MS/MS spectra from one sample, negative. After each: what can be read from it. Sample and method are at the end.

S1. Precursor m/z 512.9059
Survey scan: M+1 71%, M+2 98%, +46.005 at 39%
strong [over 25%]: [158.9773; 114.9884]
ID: Reads as inorganic or metal-containing ion. This scan alone may not settle the call. (p = 0.78). Observed at 0.5 min. CE 30.

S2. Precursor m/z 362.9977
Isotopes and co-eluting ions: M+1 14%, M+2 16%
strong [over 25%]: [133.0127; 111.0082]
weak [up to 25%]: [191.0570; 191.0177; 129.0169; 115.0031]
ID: Fragments with one fitting formula: 115.0031 C4H3O4-, 111.0082 C5H3O3-. Observed at 0.7 min. CE 30.

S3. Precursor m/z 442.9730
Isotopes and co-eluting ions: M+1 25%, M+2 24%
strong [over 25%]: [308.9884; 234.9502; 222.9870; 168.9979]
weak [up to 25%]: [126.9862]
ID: Reads as inorganic or metal-containing ion. This scan alone may not settle the call. (p = 0.78). Observed at 0.7 min. CE 30.

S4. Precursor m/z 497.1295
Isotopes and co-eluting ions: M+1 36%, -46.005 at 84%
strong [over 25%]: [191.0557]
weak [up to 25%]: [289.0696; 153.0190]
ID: Tentative composition C16H30ClO15-. This ion alone may not settle the call. (p = 0.78). Observed at 1.0 min. CE 30.
Peak formulas, by exact mass: 153.0190: C7H5O4-; 191.0557: C7H11O6-; 289.0696: C9H18ClO8-

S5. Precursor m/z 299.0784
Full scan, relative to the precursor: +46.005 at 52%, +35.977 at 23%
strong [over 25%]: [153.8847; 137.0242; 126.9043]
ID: Tentative composition C13H15O8-. Much of the strong signal is not assigned to this ion. Observed at 1.1 min. CE 30.

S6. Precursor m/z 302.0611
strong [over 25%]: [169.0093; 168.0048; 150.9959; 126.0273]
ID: Tentative composition C12H13O9-. The selected precursor is its M+1 isotope peak. Observed at 1.1 min. CE 30.

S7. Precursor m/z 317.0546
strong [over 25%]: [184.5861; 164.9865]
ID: C9H17O10S-; most likely C9H18O10S as [M-H]-. No structure assigned. This scan alone may not settle the call. (p = 0.75). Observed at 1.3 min. CE 30.
Peak formulas, by exact mass: 164.9865: C4H5O5S- loss of C5H12O5
Candidates for C9H18O10S [M-H]-, with the chance of each: O=S(=O)(O)CC1OC(OCC(O)CO)C(O)C(O)C1O, p=0.39; O=S(=O)(O)CC1OC(OC(CO)CO)C(O)C(O)C1O, p=0.04; O=S(=O)(O)CC1OC(C(O)C(O)CO)C(O)C(O)C1O, p=0.03; something else, p=0.54

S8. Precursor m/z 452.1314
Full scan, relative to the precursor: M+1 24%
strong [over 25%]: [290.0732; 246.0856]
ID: The ion is C21H23O11-. The selected precursor is its M+1 isotope peak. Observed at 1.3 min. CE 30.

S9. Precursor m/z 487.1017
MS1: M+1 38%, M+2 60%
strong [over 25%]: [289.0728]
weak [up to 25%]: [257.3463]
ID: Tentatively Catechin 7-O-glucopyranoside, OCC1OC(Oc2cc(O)c3c(c2)OC(c2ccc(O)c(O)c2)C(O)C3)C(O)C(O)C1O or a related isomer (C21H24O11, [M+Cl]-). Class: Flavonoids. This ion alone may not settle the call. (p = 0.52). Observed at 1.3 min. CE 30.
Peak formulas, by exact mass: 289.0728: C15H13O6- loss of C6H11ClO5

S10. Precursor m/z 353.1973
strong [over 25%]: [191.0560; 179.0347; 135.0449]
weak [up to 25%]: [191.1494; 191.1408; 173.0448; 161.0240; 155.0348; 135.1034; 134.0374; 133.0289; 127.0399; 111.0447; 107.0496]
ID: Candidate ion formulas, none certain: C19H29O6- 0.89. If right, neutral C19H30O6, [M-H]-. If C19H29O6-: fragment formulas: 191.0560 C7H11O6-, 179.0347 C9H7O4-, 161.0240 C9H5O3-, 135.0449 C8H7O2-. The spectrum may be mixed. Observed at 1.4 min. CE 30.

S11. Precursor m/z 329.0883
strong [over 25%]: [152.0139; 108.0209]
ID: Tentatively Vanillic acid 4-beta-d-glucoside, COc1cc(C(=O)O)ccc1OC1OC(CO)C(O)C(O)C1O or a related isomer (C14H18O9, [M-H]-). (p = 0.69). Observed at 1.4 min. CE 30.
Peak formulas, by exact mass: 108.0209: C6H4O2-•
Candidates for C14H18O9 [M-H]-, with the chance of each: O=C(O)COc1ccc(OC2OC(CO)C(O)C(O)C2O)cc1, p=0.13; Vanillic acid 4-beta-d-glucoside, COc1cc(C(=O)O)ccc1OC1OC(CO)C(O)C(O)C1O, p=0.10; COC(=O)c1cccc(OC2OC(CO)C(O)C(O)C2O)c1O, p=0.06; something else, p=0.71

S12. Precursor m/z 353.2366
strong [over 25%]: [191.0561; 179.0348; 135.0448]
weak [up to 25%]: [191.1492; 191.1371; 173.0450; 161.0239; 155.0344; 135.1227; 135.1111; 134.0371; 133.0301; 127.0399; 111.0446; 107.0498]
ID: The ion is C20H33O5-. (p = 0.94) The spectrum may be mixed. Observed at 1.5 min. CE 30.
Peak formulas, by exact mass: 135.0448: C8H7O2-; 173.0450: C7H9O5- loss of C13H24; 179.0348: C9H7O4- loss of C11H26O
Candidates for C20H34O5 [M-H]-, with the chance of each: CC1CCC2(CO)C(C(=O)O)=CCCC2C1(C)CCC(CO)CCO, p=0.16; something else, p=0.84

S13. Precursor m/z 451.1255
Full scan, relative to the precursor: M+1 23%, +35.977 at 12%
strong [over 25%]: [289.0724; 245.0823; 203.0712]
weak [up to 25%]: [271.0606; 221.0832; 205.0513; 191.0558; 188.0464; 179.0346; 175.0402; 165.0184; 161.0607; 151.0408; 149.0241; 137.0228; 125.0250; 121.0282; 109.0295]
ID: Tentatively Catechin 7-O-glucopyranoside, OCC1OC(Oc2cc(O)c3c(c2)OC(c2ccc(O)c(O)c2)C(O)C3)C(O)C(O)C1O or a related isomer (C21H24O11, [M-H]-). Class: Flavonoids. (p = 0.53). Observed at 1.6 min. CE 30.
Peak formulas, by exact mass: 109.0295: C6H5O2-; 125.0250: C6H5O3-; 149.0241: C8H5O3-; 161.0607: C10H9O2-; 165.0184: C8H5O4-; 175.0402: C10H7O3-; 179.0346: C9H7O4-; 191.0558: C7H11O6-; 203.0712: C12H11O3-; 205.0513: C11H9O4-; 245.0823: C14H13O4-; 271.0606: C15H11O5- loss of C6H12O6; 289.0724: C15H13O6- loss of C6H10O5
Candidates for C21H24O11 [M-H]-, with the chance of each: Catechin 7-O-glucopyranoside, OCC1OC(Oc2cc(O)c3c(c2)OC(c2ccc(O)c(O)c2)C(O)C3)C(O)C(O)C1O, p=0.42; Catechin-5-O-glucoside, OCC1OC(Oc2cc(O)cc3c2CC(O)C(c2ccc(O)c(O)c2)O3)C(O)C(O)C1O, p=0.13; Catechin 4'-O-glucopyranoside, OCC1OC(Oc2ccc(C3Oc4cc(O)cc(O)c4CC3O)cc2O)C(O)C(O)C1O, p=0.05; Catechin 3'-glucoside, OCC1OC(Oc2cc(C3Oc4cc(O)cc(O)c4CC3O)ccc2O)C(O)C(O)C1O, p=0.04; OCC1OC(CO)(OC2Cc3c(O)cc(O)cc3OC2c2ccc(O)c(O)c2)C(O)C1O, p=0.03; something else, p=0.33

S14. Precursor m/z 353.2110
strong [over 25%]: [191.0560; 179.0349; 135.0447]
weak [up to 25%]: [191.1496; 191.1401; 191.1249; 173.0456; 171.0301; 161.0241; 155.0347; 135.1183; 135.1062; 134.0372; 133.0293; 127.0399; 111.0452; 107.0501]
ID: Candidate ion formulas, none certain: C16H34O6P- 0.86. If right, neutral C16H35O6P, [M-H]-. The spectrum may be mixed. Observed at 1.6 min. CE 30.

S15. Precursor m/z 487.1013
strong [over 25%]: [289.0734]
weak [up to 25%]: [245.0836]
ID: The ion is C21H24ClO11-. This ion alone may not settle the call. Observed at 1.7 min. CE 30.

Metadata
Organism or sample type: Ipomoea batatas
MS platform: Shimadzu LCMS-9030
Study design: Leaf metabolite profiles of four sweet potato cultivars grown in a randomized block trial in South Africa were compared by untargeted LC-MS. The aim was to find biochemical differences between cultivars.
Sample: material: leaves; method: reversed-phase C18, negative mode, Shimadzu LCMS-9030 qTOF; extract: 80% methanol; strain: Bellevue; sample source: leaves Biological Replication
Data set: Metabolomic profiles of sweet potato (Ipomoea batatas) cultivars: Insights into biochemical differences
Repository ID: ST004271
